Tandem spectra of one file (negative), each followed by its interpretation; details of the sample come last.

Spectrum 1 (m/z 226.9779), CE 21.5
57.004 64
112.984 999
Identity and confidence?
Likely inorganic or metal-containing ion. This scan alone may not settle the call. Retention time: 4.0 min.

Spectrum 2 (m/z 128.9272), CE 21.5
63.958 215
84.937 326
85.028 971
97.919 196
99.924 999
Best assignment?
Likely inorganic or metal-containing ion. The spectrum may be mixed. Retention time: 4.0 min.

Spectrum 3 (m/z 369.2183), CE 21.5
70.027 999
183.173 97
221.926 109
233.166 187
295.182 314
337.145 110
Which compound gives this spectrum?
Best ion formula, uncertain: C22H29N2O3-. This scan alone may not settle the call. Some main peaks are unassigned, so the spectrum may be mixed. Retention time: 4.0 min.

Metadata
Species: Solanum lycopersicum
Acquired on: Thermo Q Exactive Plus Orbitrap
Material: roots
Method: C30 reversed phase, negative mode
Strain: Moneymaker
Extract: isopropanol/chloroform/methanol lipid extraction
Treatment: hypoxia (48 h waterlogging)
Run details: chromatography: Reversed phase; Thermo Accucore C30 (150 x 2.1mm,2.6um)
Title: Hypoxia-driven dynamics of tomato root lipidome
